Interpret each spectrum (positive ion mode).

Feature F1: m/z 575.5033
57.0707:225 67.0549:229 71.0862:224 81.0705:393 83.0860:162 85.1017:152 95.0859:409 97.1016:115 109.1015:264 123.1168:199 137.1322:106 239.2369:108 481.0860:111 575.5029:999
Likely formula C37H68O5 ([M+H-H2O]+, ion C37H67O4+). tR 387 s.
Peaks: m/z 57.0707 C4H9+ | m/z 67.0549 C5H7+ | m/z 71.0862 C5H11+ | m/z 81.0705 C6H9+ | m/z 83.0860 C6H11+ | m/z 85.1017 C6H13+ | m/z 95.0859 C7H11+ | m/z 97.1016 C7H13+ | m/z 109.1015 C8H13+ | m/z 123.1168 C9H15+ | m/z 137.1322 C10H17+ | m/z 239.2369 C16H31O+ | m/z 575.5029 C37H67O4+ precursor

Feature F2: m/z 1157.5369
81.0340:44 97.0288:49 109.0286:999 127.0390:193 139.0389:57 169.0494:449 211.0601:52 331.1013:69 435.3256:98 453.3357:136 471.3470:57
Low-mass fragments fit 127.0390 C6H7O3+, 109.0286 C6H5O2+. Formula: undetermined. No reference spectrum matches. tR 408 s.

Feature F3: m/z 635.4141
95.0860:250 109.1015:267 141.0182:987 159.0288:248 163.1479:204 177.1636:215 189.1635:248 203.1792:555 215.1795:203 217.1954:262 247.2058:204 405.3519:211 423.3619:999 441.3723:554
Likely formula C36H58O9 ([M+H]+, ion C36H59O9+). tR 401 s.
Peaks: m/z 95.0860 C7H11+ | m/z 109.1015 C8H13+ | m/z 141.0182 C6H5O4+ | m/z 159.0288 C6H7O5+ | m/z 163.1479 C12H19+ | m/z 177.1636 C13H21+ | m/z 189.1635 C14H21+ | m/z 203.1792 C15H23+ | m/z 215.1795 C16H23+ | m/z 217.1954 C16H25+ | m/z 247.2058 C17H27O+ | m/z 405.3519 C30H45+ | m/z 423.3619 C30H47O+ | m/z 441.3723 C30H49O2+
Ranked candidates for C36H58O9 [M+H]+: soyasapogenol B 3-O-beta-glucuronide, CC1(C)CC(O)C2(C)CCC3(C)C(=CCC4C5(C)CCC(OC6OC(C(=O)O)C(O)C(O)C6O)C(C)(CO)C5CCC43C)C2C1: 17% | something else: 83%

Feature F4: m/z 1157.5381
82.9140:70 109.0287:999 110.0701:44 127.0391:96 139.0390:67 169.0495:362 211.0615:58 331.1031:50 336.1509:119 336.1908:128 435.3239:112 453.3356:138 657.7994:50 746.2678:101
Low-mass fragments fit 127.0391 C6H7O3+, 109.0287 C6H5O2+. Formula: undetermined. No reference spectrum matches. tR 409 s.

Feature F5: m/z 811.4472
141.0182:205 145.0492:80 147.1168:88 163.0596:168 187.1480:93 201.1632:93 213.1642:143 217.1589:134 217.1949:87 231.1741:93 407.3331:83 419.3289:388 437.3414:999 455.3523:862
Likely formula C42H66O15 ([M+H]+, ion C42H67O15+). tR 375 s.
Peaks: m/z 141.0182 C6H5O4+ | m/z 145.0492 C6H9O4+ | m/z 147.1168 C11H15+ | m/z 163.0596 C6H11O5+ | m/z 187.1480 C14H19+ | m/z 201.1632 C15H21+ | m/z 213.1642 C16H21+ | m/z 217.1589 C15H21O+ | m/z 217.1949 C16H25+ | m/z 231.1741 C16H23O+ | m/z 407.3331 C29H43O+ | m/z 437.3414 C30H45O2+ | m/z 455.3523 C30H47O3+
Ranked candidates for C42H66O15 [M+H]+: Azukisaponin III, CC1(C(=O)O)CCC2(C)CCC3(C)C(=CCC4C5(C)CCC(OC6OC(C(=O)O)C(O)C(O)C6OC6OC(CO)C(O)C(O)C6O)C(C)(CO)C5CCC43C)C2C1: 12% | something else: 88%

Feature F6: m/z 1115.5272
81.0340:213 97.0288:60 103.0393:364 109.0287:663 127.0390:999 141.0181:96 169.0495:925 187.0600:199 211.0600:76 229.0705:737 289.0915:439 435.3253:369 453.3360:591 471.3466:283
Likely formula C54H82O24 ([M+H]+, ion C54H83O24+). tR 373 s.
Peaks: m/z 81.0340 C5H5O+ | m/z 97.0288 C5H5O2+ | m/z 103.0393 C4H7O3+ | m/z 109.0287 C6H5O2+ | m/z 127.0390 C6H7O3+ | m/z 141.0181 C6H5O4+ | m/z 169.0495 C8H9O4+ | m/z 187.0600 C8H11O5+ | m/z 211.0600 C10H11O5+ | m/z 229.0705 C10H13O6+ | m/z 289.0915 C12H17O8+ | m/z 435.3253 C30H43O2+ | m/z 453.3360 C30H45O3+ | m/z 471.3466 C30H47O4+

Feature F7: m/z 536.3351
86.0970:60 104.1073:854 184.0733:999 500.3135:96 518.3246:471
A weak lead: LPC 18:2;O, C26H50NO8P, [M+H]+. tR 412 s.
Peaks: m/z 86.0970 C5H12N+ | m/z 104.1073 C5H14NO+ | m/z 184.0733 C5H15NO4P+ | m/z 500.3135 C26H47NO6P+ | m/z 518.3246 C26H49NO7P+

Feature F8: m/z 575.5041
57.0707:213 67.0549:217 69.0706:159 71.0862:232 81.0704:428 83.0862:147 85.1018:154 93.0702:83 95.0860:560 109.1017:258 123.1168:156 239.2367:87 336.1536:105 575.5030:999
Likely formula C37H68O5 ([M+H-H2O]+, ion C37H67O4+). tR 369 s.
Peaks: m/z 57.0707 C4H9+ | m/z 67.0549 C5H7+ | m/z 69.0706 C5H9+ | m/z 71.0862 C5H11+ | m/z 81.0704 C6H9+ | m/z 83.0862 C6H11+ | m/z 85.1018 C6H13+ | m/z 93.0702 C7H9+ | m/z 95.0860 C7H11+ | m/z 109.1017 C8H13+ | m/z 123.1168 C9H15+ | m/z 239.2367 C16H31O+ | m/z 575.5030 C37H67O4+ precursor

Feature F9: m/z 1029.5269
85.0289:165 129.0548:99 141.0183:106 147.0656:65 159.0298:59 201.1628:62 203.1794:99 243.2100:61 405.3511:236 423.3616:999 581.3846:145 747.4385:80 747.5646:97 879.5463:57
Likely Pisumsaponin I, CC1OC(OC2C(OC3C(OC4CCC5(C)C(CCC6(C)C5CC=C5C7CC(C)(C)CC(OC(=O)CC(=O)O)C7(C)CCC56C)C4(C)CO)OC(C(=O)O)C(O)C3O)OC(CO)C(O)C2O)C(O)C(O)C1O or a close isomer (C51H80O21, [M+H]+). tR 387 s.
Peaks: m/z 85.0289 C4H5O2+ | m/z 129.0548 C6H9O3+ | m/z 141.0183 C6H5O4+ | m/z 147.0656 C6H11O4+ | m/z 159.0298 C6H7O5+ | m/z 203.1794 C15H23+ | m/z 243.2100 C18H27+ | m/z 405.3511 C30H45+ | m/z 423.3616 C30H47O+ | m/z 581.3846 C36H53O6+ | m/z 747.4385 C34H67O17+ | m/z 879.5463 C48H79O14+
Ranked candidates for C51H80O21 [M+H]+: Pisumsaponin I, CC1OC(OC2C(OC3C(OC4CCC5(C)C(CCC6(C)C5CC=C5C7CC(C)(C)CC(OC(=O)CC(=O)O)C7(C)CCC56C)C4(C)CO)OC(C(=O)O)C(O)C3O)OC(CO)C(O)C2O)C(O)C(O)C1O: 8% | 3-(4'O-Malonyl)Rha(1-2)Gal(1-2)GluA-Soyasaponenol B( NMR), CC1OC(OC2C(OC3C(OC4CCC5(C)C(CCC6(C)C5CC=C5C7CC(C)(C)CC(O)C7(C)CCC56C)C4(C)CO)OC(C(=O)O)C(O)C3O)OC(CO)C(O)C2O)C(O)C(O)C1OC(=O)CC(=O)O: 6% | something else: 86%

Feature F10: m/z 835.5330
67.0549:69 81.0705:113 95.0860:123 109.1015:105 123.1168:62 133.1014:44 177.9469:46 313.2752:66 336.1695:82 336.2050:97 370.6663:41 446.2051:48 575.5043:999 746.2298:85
Likely formula C43H79O13P ([M+H]+, ion C43H80O13P+). tR 398 s.
Peaks: m/z 67.0549 C5H7+ | m/z 81.0705 C6H9+ | m/z 95.0860 C7H11+ | m/z 109.1015 C8H13+ | m/z 123.1168 C9H15+ | m/z 133.1014 C10H13+ | m/z 313.2752 C19H37O3+ | m/z 575.5043 C37H67O4+

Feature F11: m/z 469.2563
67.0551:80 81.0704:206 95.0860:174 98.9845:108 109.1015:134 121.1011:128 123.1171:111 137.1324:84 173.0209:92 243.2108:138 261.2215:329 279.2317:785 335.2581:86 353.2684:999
Low-mass fragments fit 137.1324 C10H17+, 123.1171 C9H15+, 121.1011 C9H13+, 109.1015 C8H13+, 95.0860 C7H11+, 81.0704 C6H9+, 67.0551 C5H7+. Tentative formulas, best first: C26H38NaO6+, score 0.45; C23H37N2O8+, score 0.11. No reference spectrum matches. tR 383 s.

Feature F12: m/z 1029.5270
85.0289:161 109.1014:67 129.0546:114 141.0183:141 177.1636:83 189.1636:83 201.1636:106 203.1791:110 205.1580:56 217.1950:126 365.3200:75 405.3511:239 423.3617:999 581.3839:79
Likely Pisumsaponin I, CC1OC(OC2C(OC3C(OC4CCC5(C)C(CCC6(C)C5CC=C5C7CC(C)(C)CC(OC(=O)CC(=O)O)C7(C)CCC56C)C4(C)CO)OC(C(=O)O)C(O)C3O)OC(CO)C(O)C2O)C(O)C(O)C1O or a close isomer (C51H80O21, [M+H]+). Likely class: Prenol lipids. tR 385 s.
Peaks: m/z 85.0289 C4H5O2+ | m/z 109.1014 C8H13+ | m/z 129.0546 C6H9O3+ | m/z 141.0183 C6H5O4+ | m/z 177.1636 C13H21+ | m/z 189.1636 C14H21+ | m/z 201.1636 C15H21+ | m/z 203.1791 C15H23+ | m/z 205.1580 C14H21O+ | m/z 217.1950 C16H25+ | m/z 365.3200 C27H41+ | m/z 405.3511 C30H45+ | m/z 423.3617 C30H47O+ | m/z 581.3839 C36H53O6+
Ranked candidates for C51H80O21 [M+H]+: Pisumsaponin I, CC1OC(OC2C(OC3C(OC4CCC5(C)C(CCC6(C)C5CC=C5C7CC(C)(C)CC(OC(=O)CC(=O)O)C7(C)CCC56C)C4(C)CO)OC(C(=O)O)C(O)C3O)OC(CO)C(O)C2O)C(O)C(O)C1O: 8% | 3-(4'O-Malonyl)Rha(1-2)Gal(1-2)GluA-Soyasaponenol B( NMR), CC1OC(OC2C(OC3C(OC4CCC5(C)C(CCC6(C)C5CC=C5C7CC(C)(C)CC(O)C7(C)CCC56C)C4(C)CO)OC(C(=O)O)C(O)C3O)OC(CO)C(O)C2O)C(O)C(O)C1OC(=O)CC(=O)O: 6% | something else: 86%

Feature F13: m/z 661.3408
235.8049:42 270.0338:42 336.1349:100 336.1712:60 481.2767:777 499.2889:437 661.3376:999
Tentative composition C30H54NaO14+. A better scan would help confirm this. tR 387 s.
Peaks: m/z 481.2767 C24H42NaO8+ | m/z 499.2889 C24H44NaO9+ | m/z 661.3376 C30H54NaO14+ precursor

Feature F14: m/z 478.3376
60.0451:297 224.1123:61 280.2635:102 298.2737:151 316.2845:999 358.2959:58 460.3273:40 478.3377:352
A weak lead: HexCer 18:0;O2, C24H47NO8, [M+H]+. tR 405 s.
Peaks: m/z 60.0451 C2H6NO+ | m/z 224.1123 C8H18NO6+ | m/z 280.2635 C18H34NO+ | m/z 298.2737 C18H36NO2+ | m/z 316.2845 C18H38NO3+ | m/z 358.2959 C20H40NO4+ | m/z 460.3273 C24H46NO7+ | m/z 478.3377 C24H48NO8+ precursor

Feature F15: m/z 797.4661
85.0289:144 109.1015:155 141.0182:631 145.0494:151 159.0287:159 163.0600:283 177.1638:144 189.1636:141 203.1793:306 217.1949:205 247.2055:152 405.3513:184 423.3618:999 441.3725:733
[M+H]+ of C42H68O14; a weak lead is Soyasaponin III, CC1(C)CC(O)C2(C)CCC3(C)C(=CCC4C5(C)CCC(OC6OC(C(=O)O)C(O)C(O)C6OC6OC(CO)C(O)C(O)C6O)C(C)(CO)C5CCC43C)C2C1 or something close to it. tR 402 s.
Peaks: m/z 85.0289 C4H5O2+ | m/z 109.1015 C8H13+ | m/z 141.0182 C6H5O4+ | m/z 145.0494 C6H9O4+ | m/z 159.0287 C6H7O5+ | m/z 163.0600 C6H11O5+ | m/z 177.1638 C13H21+ | m/z 189.1636 C14H21+ | m/z 203.1793 C15H23+ | m/z 217.1949 C16H25+ | m/z 247.2055 C17H27O+ | m/z 405.3513 C30H45+ | m/z 423.3618 C30H47O+ | m/z 441.3725 C30H49O2+
Ranked candidates for C42H68O14 [M+H]+: Soyasaponin III, CC1(C)CC(O)C2(C)CCC3(C)C(=CCC4C5(C)CCC(OC6OC(C(=O)O)C(O)C(O)C6OC6OC(CO)C(O)C(O)C6O)C(C)(CO)C5CCC43C)C2C1: 67% | CC1(C)CC2C3=CCC4C5(C)CCC(OC6OC(C(=O)O)C(O)C(O)C6OC6OC(CO)C(O)C(O)C6O)C(C)(CO)C5CCC4(C)C3(C)CCC2(C)CC1O: 7% | something else: 26%

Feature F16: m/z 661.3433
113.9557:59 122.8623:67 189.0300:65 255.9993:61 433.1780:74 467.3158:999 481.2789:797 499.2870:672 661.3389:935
Tentative composition C30H54NaO14+. A better scan would help confirm this. tR 384 s.
Peaks: m/z 481.2789 C24H42NaO8+ | m/z 499.2870 C24H44NaO9+ | m/z 661.3389 C30H54NaO14+ precursor

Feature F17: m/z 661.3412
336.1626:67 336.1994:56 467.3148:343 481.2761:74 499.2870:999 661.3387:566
Tentative composition C30H54NaO14+. A better scan would help confirm this. tR 382 s.
Peaks: m/z 481.2761 C24H42NaO8+ | m/z 499.2870 C24H44NaO9+ | m/z 661.3387 C30H54NaO14+ precursor

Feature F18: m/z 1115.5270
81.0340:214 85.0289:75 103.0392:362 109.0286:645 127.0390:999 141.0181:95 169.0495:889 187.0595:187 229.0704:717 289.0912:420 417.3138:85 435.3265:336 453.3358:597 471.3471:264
Likely formula C54H82O24 ([M+H]+, ion C54H83O24+). tR 373 s.
Peaks: m/z 81.0340 C5H5O+ | m/z 85.0289 C4H5O2+ | m/z 103.0392 C4H7O3+ | m/z 109.0286 C6H5O2+ | m/z 127.0390 C6H7O3+ | m/z 141.0181 C6H5O4+ | m/z 169.0495 C8H9O4+ | m/z 187.0595 C8H11O5+ | m/z 229.0704 C10H13O6+ | m/z 289.0912 C12H17O8+ | m/z 417.3138 C30H41O+ | m/z 435.3265 C30H43O2+ | m/z 453.3358 C30H45O3+ | m/z 471.3471 C30H47O4+

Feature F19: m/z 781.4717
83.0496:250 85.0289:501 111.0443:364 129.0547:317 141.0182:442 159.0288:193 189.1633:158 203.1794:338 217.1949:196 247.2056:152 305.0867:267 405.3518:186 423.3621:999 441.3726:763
Likely formula C42H68O13 ([M+H]+, ion C42H69O13+). tR 401 s.
Peaks: m/z 83.0496 C5H7O+ | m/z 85.0289 C4H5O2+ | m/z 111.0443 C6H7O2+ | m/z 129.0547 C6H9O3+ | m/z 141.0182 C6H5O4+ | m/z 159.0288 C6H7O5+ | m/z 189.1633 C14H21+ | m/z 203.1794 C15H23+ | m/z 217.1949 C16H25+ | m/z 247.2056 C17H27O+ | m/z 305.0867 C12H17O9+ | m/z 405.3518 C30H45+ | m/z 423.3621 C30H47O+ | m/z 441.3726 C30H49O2+

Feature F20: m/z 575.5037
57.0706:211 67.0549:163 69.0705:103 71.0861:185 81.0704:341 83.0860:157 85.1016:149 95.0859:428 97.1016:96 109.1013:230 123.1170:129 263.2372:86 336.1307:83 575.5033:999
Likely formula C37H68O5 ([M+H-H2O]+, ion C37H67O4+). tR 377 s.
Peaks: m/z 57.0706 C4H9+ | m/z 67.0549 C5H7+ | m/z 69.0705 C5H9+ | m/z 71.0861 C5H11+ | m/z 81.0704 C6H9+ | m/z 83.0860 C6H11+ | m/z 85.1016 C6H13+ | m/z 95.0859 C7H11+ | m/z 97.1016 C7H13+ | m/z 109.1013 C8H13+ | m/z 123.1170 C9H15+ | m/z 263.2372 C18H31O+ | m/z 575.5033 C37H67O4+ precursor

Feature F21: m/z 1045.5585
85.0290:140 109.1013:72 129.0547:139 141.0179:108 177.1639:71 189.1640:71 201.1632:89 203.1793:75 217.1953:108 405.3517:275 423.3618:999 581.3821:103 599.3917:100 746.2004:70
Likely formula C52H84O21 ([M+H]+, ion C52H85O21+). tR 412 s.
Peaks: m/z 85.0290 C4H5O2+ | m/z 109.1013 C8H13+ | m/z 129.0547 C6H9O3+ | m/z 141.0179 C6H5O4+ | m/z 177.1639 C13H21+ | m/z 189.1640 C14H21+ | m/z 201.1632 C15H21+ | m/z 203.1793 C15H23+ | m/z 217.1953 C16H25+ | m/z 405.3517 C30H45+ | m/z 423.3618 C30H47O+ | m/z 581.3821 C36H53O6+ | m/z 599.3917 C36H55O7+

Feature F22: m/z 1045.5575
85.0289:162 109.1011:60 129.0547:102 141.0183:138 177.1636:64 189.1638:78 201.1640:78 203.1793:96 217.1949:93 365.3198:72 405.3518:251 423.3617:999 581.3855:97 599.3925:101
Likely formula C52H84O21 ([M+H]+, ion C52H85O21+). tR 398 s.
Peaks: m/z 85.0289 C4H5O2+ | m/z 109.1011 C8H13+ | m/z 129.0547 C6H9O3+ | m/z 141.0183 C6H5O4+ | m/z 177.1636 C13H21+ | m/z 189.1638 C14H21+ | m/z 201.1640 C15H21+ | m/z 203.1793 C15H23+ | m/z 217.1949 C16H25+ | m/z 365.3198 C27H41+ | m/z 405.3518 C30H45+ | m/z 423.3617 C30H47O+ | m/z 581.3855 C36H53O6+ | m/z 599.3925 C36H55O7+

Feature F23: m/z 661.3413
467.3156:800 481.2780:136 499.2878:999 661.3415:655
Tentative composition C30H54NaO14+. A better scan would help confirm this. tR 383 s.
Peaks: m/z 481.2780 C24H42NaO8+ | m/z 499.2878 C24H44NaO9+ | m/z 661.3415 C30H54NaO14+ precursor

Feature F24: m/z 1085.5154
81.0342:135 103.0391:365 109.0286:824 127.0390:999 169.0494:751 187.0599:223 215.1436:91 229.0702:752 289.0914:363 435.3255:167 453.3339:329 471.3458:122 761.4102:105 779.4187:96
Likely formula C53H80O23 ([M+H]+, ion C53H81O23+). tR 375 s.
Peaks: m/z 81.0342 C5H5O+ | m/z 103.0391 C4H7O3+ | m/z 109.0286 C6H5O2+ | m/z 127.0390 C6H7O3+ | m/z 169.0494 C8H9O4+ | m/z 187.0599 C8H11O5+ | m/z 215.1436 C15H19O+ | m/z 229.0702 C10H13O6+ | m/z 289.0914 C12H17O8+ | m/z 435.3255 C30H43O2+ | m/z 471.3458 C30H47O4+ | m/z 761.4102 C41H61O13+ | m/z 779.4187 C41H63O14+

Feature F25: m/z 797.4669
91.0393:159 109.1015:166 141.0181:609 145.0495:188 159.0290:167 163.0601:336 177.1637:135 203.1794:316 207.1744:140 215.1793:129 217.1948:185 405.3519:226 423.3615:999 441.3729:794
[M+H]+ of C42H68O14; a weak lead is Soyasaponin III, CC1(C)CC(O)C2(C)CCC3(C)C(=CCC4C5(C)CCC(OC6OC(C(=O)O)C(O)C(O)C6OC6OC(CO)C(O)C(O)C6O)C(C)(CO)C5CCC43C)C2C1 or something close to it. tR 404 s.
Peaks: m/z 91.0393 C3H7O3+ | m/z 109.1015 C8H13+ | m/z 141.0181 C6H5O4+ | m/z 145.0495 C6H9O4+ | m/z 159.0290 C6H7O5+ | m/z 163.0601 C6H11O5+ | m/z 177.1637 C13H21+ | m/z 203.1794 C15H23+ | m/z 207.1744 C14H23O+ | m/z 215.1793 C16H23+ | m/z 217.1948 C16H25+ | m/z 405.3519 C30H45+ | m/z 423.3615 C30H47O+ | m/z 441.3729 C30H49O2+
Ranked candidates for C42H68O14 [M+H]+: Soyasaponin III, CC1(C)CC(O)C2(C)CCC3(C)C(=CCC4C5(C)CCC(OC6OC(C(=O)O)C(O)C(O)C6OC6OC(CO)C(O)C(O)C6O)C(C)(CO)C5CCC43C)C2C1: 29% | something else: 71%

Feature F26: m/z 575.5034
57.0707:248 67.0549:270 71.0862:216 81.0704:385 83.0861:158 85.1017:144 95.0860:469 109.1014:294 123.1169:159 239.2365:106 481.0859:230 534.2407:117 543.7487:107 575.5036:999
Likely formula C37H68O5 ([M+H-H2O]+, ion C37H67O4+). tR 385 s.
Peaks: m/z 57.0707 C4H9+ | m/z 67.0549 C5H7+ | m/z 71.0862 C5H11+ | m/z 81.0704 C6H9+ | m/z 83.0861 C6H11+ | m/z 85.1017 C6H13+ | m/z 95.0860 C7H11+ | m/z 109.1014 C8H13+ | m/z 123.1169 C9H15+ | m/z 239.2365 C16H31O+ | m/z 575.5036 C37H67O4+ precursor

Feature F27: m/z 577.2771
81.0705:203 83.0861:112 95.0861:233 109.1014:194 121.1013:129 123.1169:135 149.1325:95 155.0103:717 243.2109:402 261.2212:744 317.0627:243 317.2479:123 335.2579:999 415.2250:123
Tentative composition C27H46O11P+. tR 409 s.
Peaks: m/z 81.0705 C6H9+ | m/z 83.0861 C6H11+ | m/z 95.0861 C7H11+ | m/z 109.1014 C8H13+ | m/z 121.1013 C9H13+ | m/z 123.1169 C9H15+ | m/z 149.1325 C11H17+ | m/z 155.0103 C3H8O5P+ | m/z 243.2109 C18H27+ | m/z 261.2212 C18H29O+ | m/z 317.0627 C9H18O10P+ | m/z 317.2479 C21H33O2+ | m/z 335.2579 C21H35O3+ | m/z 415.2250 C21H36O6P+

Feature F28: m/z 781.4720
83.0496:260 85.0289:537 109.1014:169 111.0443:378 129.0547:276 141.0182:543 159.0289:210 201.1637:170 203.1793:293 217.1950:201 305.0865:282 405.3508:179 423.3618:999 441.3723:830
Likely formula C42H68O13 ([M+H]+, ion C42H69O13+). tR 400 s.
Peaks: m/z 83.0496 C5H7O+ | m/z 85.0289 C4H5O2+ | m/z 109.1014 C8H13+ | m/z 111.0443 C6H7O2+ | m/z 129.0547 C6H9O3+ | m/z 141.0182 C6H5O4+ | m/z 159.0289 C6H7O5+ | m/z 201.1637 C15H21+ | m/z 203.1793 C15H23+ | m/z 217.1950 C16H25+ | m/z 305.0865 C12H17O9+ | m/z 405.3508 C30H45+ | m/z 423.3618 C30H47O+ | m/z 441.3723 C30H49O2+

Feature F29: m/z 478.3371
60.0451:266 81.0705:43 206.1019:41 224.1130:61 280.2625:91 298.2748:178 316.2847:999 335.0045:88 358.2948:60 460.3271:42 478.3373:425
A weak lead: HexCer 18:0;O2, C24H47NO8, [M+H]+. tR 407 s.
Peaks: m/z 60.0451 C2H6NO+ | m/z 81.0705 C6H9+ | m/z 206.1019 C8H16NO5+ | m/z 224.1130 C8H18NO6+ | m/z 280.2625 C18H34NO+ | m/z 298.2748 C18H36NO2+ | m/z 316.2847 C18H38NO3+ | m/z 358.2948 C20H40NO4+ | m/z 460.3271 C24H46NO7+ | m/z 478.3373 C24H48NO8+ precursor

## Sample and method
Organism: Stylosanthes biflora
Acquired on: Orbitrap Fusion
Sample metadata: setting: botanical garden, adult live plants
Data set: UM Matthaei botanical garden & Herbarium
